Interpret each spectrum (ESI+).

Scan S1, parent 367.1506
strong (>30%): 188.0708 [C11H10NO2+] 229.0975 [C13H13N2O2+] 332.1133 [C17H18NO6+] 349.1397 [C17H21N2O6+]
medium (5-30%): 130.0652 [C9H8N+] 132.0809 [C9H10N+] 144.0810 [C10H10N+] 156.0812 [C11H10N+] 202.0864 [C12H12NO2+] 218.0662 [C8H12NO6+] 230.1008 258.1127 [C15H16NO3+] 271.1081 [C15H15N2O3+] 276.1234 [C15H18NO4+] 296.0920 [C17H14NO4+] 303.1342 [C16H19N2O4+] 331.1292 [C17H19N2O5+] 333.1168
Interpretation: [M+H]+ of C17H22N2O7; probably 1-beta-D-Glucopyranosyl-L-tryptophan, NC(Cc1cn(C2OC(CO)C(O)C(O)C2O)c2ccccc12)C(=O)O or a near isomer. Confidence 0.84. RT = 0.8 min.
Candidates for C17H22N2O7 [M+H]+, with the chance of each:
- Tryptophan 2-C-mannoside, NC(Cc1c(C2OC(CO)C(O)C(O)C2O)[nH]c2ccccc12)C(=O)O 30%
- 1-beta-D-Glucopyranosyl-L-tryptophan, NC(Cc1cn(C2OC(CO)C(O)C(O)C2O)c2ccccc12)C(=O)O 22%
- O=C(O)C1Cc2c([nH]c3ccccc23)C(C(O)C(O)C(O)C(O)CO)N1 3%
- none of these 45%

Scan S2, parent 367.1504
strong (>30%): 188.0708 [C11H10NO2+] 229.0975 [C13H13N2O2+] 276.1233 [C15H18NO4+] 332.1133 [C17H18NO6+] 349.1397 [C17H21N2O6+]
medium (5-30%): 130.0653 [C9H8N+] 144.0809 [C10H10N+] 156.0811 [C11H10N+] 202.0864 [C12H12NO2+] 218.0661 [C8H12NO6+] 230.0817 [C13H12NO3+] 230.1008 254.0814 [C15H12NO3+] 258.1128 [C15H16NO3+] 271.1080 [C15H15N2O3+] 296.0921 [C17H14NO4+] 303.1341 [C16H19N2O4+] 331.1291 [C17H19N2O5+]
Interpretation: [M+H]+ of C17H22N2O7; probably 1-beta-D-Glucopyranosyl-L-tryptophan, NC(Cc1cn(C2OC(CO)C(O)C(O)C2O)c2ccccc12)C(=O)O or a near isomer. Confidence 0.84. RT = 0.9 min.
Candidates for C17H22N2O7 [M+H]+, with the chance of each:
- Tryptophan 2-C-mannoside, NC(Cc1c(C2OC(CO)C(O)C(O)C2O)[nH]c2ccccc12)C(=O)O 30%
- 1-beta-D-Glucopyranosyl-L-tryptophan, NC(Cc1cn(C2OC(CO)C(O)C(O)C2O)c2ccccc12)C(=O)O 22%
- O=C(O)C1Cc2c([nH]c3ccccc23)C(C(O)C(O)C(O)C(O)CO)N1 3%
- none of these 45%

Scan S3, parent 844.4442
strong (>30%): 376.2198 602.3156 844.4430 [precursor]
medium (5-30%): 129.1024 [C6H13N2O+] 199.1077 [C9H15N2O3+] 227.1029 230.1137 257.1609 [C11H21N4O3+] 258.1453 275.1721 310.1401 328.1508 345.1778 438.1989 456.2095 584.3044 603.3185 715.4023
Interpretation: Ion formula probably C36H62N9O14+. Confidence 0.68. RT = 1.9 min

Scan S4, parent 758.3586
strong (>30%): 157.0974 [C7H13N2O2+] 185.0923 [C8H13N2O3+] 227.1029 411.1880 455.2139 524.2721 671.3256 [C29H47N6O12+]
medium (5-30%): 199.1080 [C9H15N2O3+] 264.1348 [C13H18N3O3+] 282.1451 324.1555 340.1871 496.2768 506.2618 552.2672 574.2719 [C24H40N5O11+] 639.2992 [C28H43N6O11+] 758.3559 [precursor]
Interpretation: Ion formula probably C32H52N7O14+. Confidence 0.68. RT = 2.1 min

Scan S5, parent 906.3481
strong (>30%): 110.0714 [C5H8N3+] 239.1141 [C10H15N4O3+] 386.1829 640.2220 888.3374 [C38H50N9O16+]
medium (5-30%): 227.0667 245.0775 249.0990 [C11H13N4O3+] 267.1093 350.1461 374.1202 404.1935 612.2255 697.2404 [C27H37N8O14+] 723.2614 741.2692 889.3434 906.3475 [precursor]
Interpretation: C38H52N9O17+; most likely C38H51N9O17 as [M+H]+. No structure assigned. Confidence 0.82. RT = 2.2 min

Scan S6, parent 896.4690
strong (>30%): 474.2102 656.3526 684.3475
medium (5-30%): 110.0715 [C5H8N3+] 213.1237 [C10H17N2O3+] 266.1251 [C11H16N5O3+] 346.1516 363.1781 446.2155 475.2126 476.2634 571.2637 657.3510 685.3500 896.4653 [precursor]
weak (<5%): 191.0813 [C10H11N2O2+] 339.2026 667.3188
Interpretation: Ion formula probably C42H62N11O11+. Confidence 0.56. RT = 2.4 min

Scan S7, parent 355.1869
strong (>30%): 211.1444 [C11H19N2O2+] 309.1812 [C16H25N2O4+] 319.1657 [C17H23N2O4+] 355.1865 [precursor]
medium (5-30%): 116.0709 [C5H10NO2+] 120.0810 129.1024 [C6H13N2O+] 139.0867 [C7H11N2O+] 167.0816 [C8H11N2O2+] 194.1178 [C11H16NO2+] 212.1284 [C11H18NO3+] 212.1477 223.1444 [C12H19N2O2+] 307.1652 [C16H23N2O4+] 310.1843 320.1692 323.1727 337.1757 [C17H25N2O5+]
Interpretation: [M+H]+ of C17H26N2O6; a weak lead is CC(C)CC1C(=O)N2CCCC2C2(O)OC(C(=O)O)(C(C)C)C(=O)N12 or something close to it. Confidence 0.50. RT = 2.5 min.
Candidates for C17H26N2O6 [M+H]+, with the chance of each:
- CC(C)CC1C(=O)N2CCCC2C2(O)OC(C(=O)O)(C(C)C)C(=O)N12 27%
- none of these 73%

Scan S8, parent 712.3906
strong (>30%): 183.1494 [C10H19N2O+] 211.1443 [C11H19N2O2+] 217.1187 312.1921 427.2556
medium (5-30%): 116.0708 [C5H10NO2+] 129.1025 [C6H13N2O+] 187.0714 [C7H11N2O4+] 199.1081 [C9H15N2O3+] 215.1394 [C10H19N2O3+] 268.1658 [C13H22N3O3+] 286.1398 294.1818 [C15H24N3O3+] 313.1953 383.1927 409.2451 498.2563 [C22H36N5O8+] 597.3245
Interpretation: Ion formula probably C32H54N7O11+. Confidence 0.59. RT = 2.6 min

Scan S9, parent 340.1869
strong (>30%): 116.0708 [C5H10NO2+]
medium (5-30%): 197.1287 [C10H17N2O2+]
weak (<5%): 117.0740 225.1238
Interpretation: [M+H]+ of C16H25N3O5; a weak lead is CCC(C)C(NC(=O)C1CCC(=O)N1)C(=O)N1CCCC1C(=O)O or something close to it. Confidence 0.58. RT = 2.7 min.
Candidates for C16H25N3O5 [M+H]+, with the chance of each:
- CCC(C)C(NC(=O)C1CCC(=O)N1)C(=O)N1CCCC1C(=O)O 58%
- CC(C)CC(NC(=O)C1CCC(=O)N1)C(=O)N1CCCC1C(=O)O 11%
- none of these 31%

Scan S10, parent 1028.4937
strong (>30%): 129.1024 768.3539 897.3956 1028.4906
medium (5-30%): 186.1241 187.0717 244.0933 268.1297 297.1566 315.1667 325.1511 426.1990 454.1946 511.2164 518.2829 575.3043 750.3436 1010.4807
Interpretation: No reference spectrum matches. No formula scored well. Losses from the precursor: H2O to 1010.4807. Low-mass fragments fit 129.1024 C6H13N2O+. RT = 2.7 min

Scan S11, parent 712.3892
strong (>30%): 211.1444 [C11H19N2O2+] 217.1187 312.1922 427.2559
medium (5-30%): 116.0708 [C5H10NO2+] 183.1494 [C10H19N2O+] 199.1080 [C9H15N2O3+] 215.1393 [C10H19N2O3+] 241.1187 294.1816 [C15H24N3O3+] 313.1960 383.1930 409.2451 428.2589 498.2566 [C22H36N5O8+] 569.3311 579.3151 597.3257
Interpretation: Ion formula probably C32H54N7O11+. Confidence 0.59. RT = 2.7 min

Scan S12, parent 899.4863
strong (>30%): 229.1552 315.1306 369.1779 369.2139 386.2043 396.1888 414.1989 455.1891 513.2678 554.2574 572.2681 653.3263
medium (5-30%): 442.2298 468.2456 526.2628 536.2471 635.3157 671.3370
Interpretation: Ion formula probably C42H68N8NaO12+. Another ion of the same compound would help confirm this. Confidence 0.54. RT = 2.9 min

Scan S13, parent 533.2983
strong (>30%): 120.0809 233.1652 [C14H21N2O+] 261.1601 [C15H21N2O2+] 273.1449 [C12H21N2O5+]
medium (5-30%): 234.1687 262.1636
weak (<5%): 199.1807 [C11H23N2O+] 227.1758 255.1344 263.1394 274.1483
Interpretation: Ion formula probably C27H41N4O7+. Confidence 0.80. RT = 3.3 min

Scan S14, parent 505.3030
strong (>30%): 120.0809 277.1550 [C15H21N2O3+] 376.2236 [C20H30N3O4+]
medium (5-30%): 229.1551 [C11H21N2O3+] 233.1652 [C14H21N2O+] 263.1396 [C14H19N2O3+] 330.2184 [C19H28N3O2+] 487.2924 [C26H39N4O5+]
weak (<5%): 121.0840 231.1494 235.1444 [C13H19N2O2+] 243.1709 261.1596 [C15H21N2O2+] 278.1592 281.1134 377.2277 386.2090 488.2941
Interpretation: Ion formula probably C26H41N4O6+. Confidence 0.72. RT = 3.5 min

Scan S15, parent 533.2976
strong (>30%): 120.0809 233.1652 [C14H21N2O+] 261.1601 [C15H21N2O2+]
medium (5-30%): 199.1808 [C11H23N2O+] 227.1759 [C12H23N2O2+] 234.1685 271.1080 [C15H15N2O3+] 273.1449 [C12H21N2O5+] 289.1187 [C15H17N2O4+]
weak (<5%): 121.0843 129.1023 262.1638 272.1119
Interpretation: Ion formula probably C27H41N4O7+. Confidence 0.80. RT = 3.5 min

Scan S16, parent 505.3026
strong (>30%): 120.0809
medium (5-30%): 121.0842 166.0865 [C9H12NO2+] 197.1287 [C10H17N2O2+] 225.1235 [C11H17N2O3+] 229.1551 [C11H21N2O3+] 235.1079 [C12H15N2O3+] 273.1352 [C14H17N4O2+] 277.1551 [C15H21N2O3+] 281.1134 [C13H17N2O5+] 376.2236 [C20H30N3O4+] 487.2923 [C26H39N4O5+]
weak (<5%): 211.1442 231.1492 259.1444 263.1025 [C13H15N2O4+] 377.2265 386.2083 [C21H28N3O4+]
Interpretation: Ion formula probably C26H41N4O6+. Confidence 0.72. RT = 3.6 min

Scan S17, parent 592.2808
strong (>30%): 219.1494 [C13H19N2O+] 247.0751 247.1445 [C14H19N2O2+]
medium (5-30%): 120.0809 171.1493 [C9H19N2O+] 199.1444 [C10H19N2O2+] 255.1132 273.1238 302.1505 326.1868 331.1114 [C17H19N2O3S+] 346.1436 [C14H24N3O5S+] 354.1818 359.1063 [C18H19N2O4S+] 372.1920 430.1799 [C22H28N3O4S+] 458.1755 [C23H28N3O5S+] 493.2123 [C23H33N4O6S+]
Interpretation: C28H42N5O7S+; most likely C28H41N5O7S as [M+H]+. No structure assigned. Confidence 0.84. RT = 3.6 min

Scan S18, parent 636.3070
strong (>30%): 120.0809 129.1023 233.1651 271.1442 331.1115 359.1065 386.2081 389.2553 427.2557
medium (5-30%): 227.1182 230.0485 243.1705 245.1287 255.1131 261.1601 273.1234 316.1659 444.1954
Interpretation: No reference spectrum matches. No formula scored well. Low-mass fragments fit 129.1023 C6H13N2O+. RT = 3.6 min

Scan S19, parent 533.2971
strong (>30%): 120.0809 233.1652 [C14H21N2O+] 261.1600 [C15H21N2O2+]
medium (5-30%): 199.1807 [C11H23N2O+] 227.1756 [C12H23N2O2+] 229.1548 [C11H21N2O3+] 234.1686 242.0812 [C14H12NO3+] 261.1238 [C14H17N2O3+] 273.1450 [C12H21N2O5+] 289.1190 [C15H17N2O4+] 307.1292 [C15H19N2O5+]
weak (<5%): 129.1021 214.0865 [C13H12NO2+] 245.1286 262.1631 355.1648 471.2609
Interpretation: C27H41N4O7+; most likely C27H40N4O7 as [M+H]+. No structure assigned. Confidence 0.72. RT = 3.7 min

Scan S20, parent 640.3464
strong (>30%): 156.0770 [C6H10N3O2+] 239.1394 [C12H19N2O3+] 485.2766 [C26H37N4O5+] 640.3467 [precursor]
medium (5-30%): 110.0714 [C5H8N3+] 245.1290 [C14H17N2O2+] 273.1235 [C15H17N2O3+] 344.1989 358.2136 [C20H28N3O3+] 372.1927 386.2079 457.2819 [C25H37N4O4+] 467.2650 [C26H35N4O4+] 486.2797 594.3385 [C31H44N7O5+]
weak (<5%): 219.1493 [C13H19N2O+] 247.1443 [C14H19N2O2+] 612.3517 [C31H46N7O6+]
Interpretation: C32H46N7O7+; most likely C32H45N7O7 as [M+H]+. No structure assigned. Confidence 0.78. RT = 3.8 min

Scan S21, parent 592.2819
strong (>30%): 219.1495 [C13H19N2O+] 247.1445 [C14H19N2O2+]
medium (5-30%): 120.0809 171.1493 [C9H19N2O+] 199.1443 [C10H19N2O2+] 233.1651 [C14H21N2O+] 247.0751 255.1128 273.1236 302.1505 326.1868 331.1111 [C17H19N2O3S+] 346.1435 [C14H24N3O5S+] 346.2125 [C19H28N3O3+] 354.1809 359.1067 [C18H19N2O4S+] 372.1923 430.1795 [C22H28N3O4S+]
Interpretation: C28H42N5O7S+; most likely C28H41N5O7S as [M+H]+. No structure assigned. Confidence 0.84. RT = 3.8 min

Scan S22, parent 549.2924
strong (>30%): 120.0809 233.1651 [C14H21N2O+] 261.1601 [C15H21N2O2+] 271.1441 [C16H19N2O2+]
medium (5-30%): 129.1024 [C6H13N2O+] 176.0918 [C7H14NO4+] 242.0814 [C14H12NO3+] 243.1131 [C14H15N2O2+] 243.1705 [C12H23N2O3+] 261.1237 [C14H17N2O3+] 273.1235 [C15H17N2O3+] 279.1343 [C14H19N2O4+] 289.1187 [C15H17N2O4+] 289.1396 [C12H21N2O6+] 307.1291 [C15H19N2O5+] 374.2080 [C20H28N3O4+] 485.2765 [C26H37N4O5+] 486.2797
Interpretation: C27H41N4O8+; most likely C27H40N4O8 as [M+H]+. No structure assigned. Confidence 0.84. RT = 3.8 min

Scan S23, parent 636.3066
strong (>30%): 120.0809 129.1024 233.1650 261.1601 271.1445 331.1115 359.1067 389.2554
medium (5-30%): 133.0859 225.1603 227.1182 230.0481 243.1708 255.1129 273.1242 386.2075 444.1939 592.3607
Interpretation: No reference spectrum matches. Candidate ion formulas, none certain: C38H42N3O6+, score 0.15. Low-mass fragments fit 129.1024 C6H13N2O+. RT = 3.9 min

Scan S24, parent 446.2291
strong (>30%): 120.0809 128.1072 [C7H14NO+] 159.0918 [C10H11N2+] 227.1181 [C14H15N2O+] 273.1237 [C15H17N2O3+]
medium (5-30%): 109.1016 [C8H13+] 116.0708 [C5H10NO2+] 156.1022 [C8H14NO2+] 166.0865 [C9H12NO2+] 170.0600 [C11H8NO+] 187.0867 [C11H11N2O+] 207.1131 [C11H15N2O2+] 219.1493 [C13H19N2O+] 228.1022 [C14H14NO2+] 243.0765 [C13H11N2O3+] 274.1278 291.1337 [C15H19N2O4+] 301.1548 [C17H21N2O3+]
Interpretation: Ion formula probably C23H32N3O6+. Confidence 0.63. RT = 3.9 min

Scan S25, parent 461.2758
strong (>30%): 120.0809 191.1181 [C11H15N2O+] 219.1131 [C12H15N2O2+] 243.1706 [C12H23N2O3+]
medium (5-30%): 157.1339 [C8H17N2O+] 185.1287 [C9H17N2O2+] 220.1166 277.1554 [C15H21N2O3+] 287.1759 [C17H23N2O2+] 302.1870 [C17H24N3O2+] 314.2081 [C15H28N3O4+] 330.1813 [C18H24N3O3+] 461.2762 [precursor]
weak (<5%): 192.1215 244.1739 255.1205 390.2391 [C21H32N3O4+] 415.2705 [C23H35N4O3+]
Interpretation: C24H37N4O5+; most likely C24H36N4O5 as [M+H]+. No structure assigned. Confidence 0.81. RT = 3.9 min

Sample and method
Organism or sample type: Streptomyces sp.
Instrument: Q Exactive
Sample: extract: methanol; time: 14 days; medium: ISP-2 agar; material: culture extract; method: C18 reversed phase, positive mode DDA, Q Exactive
Study: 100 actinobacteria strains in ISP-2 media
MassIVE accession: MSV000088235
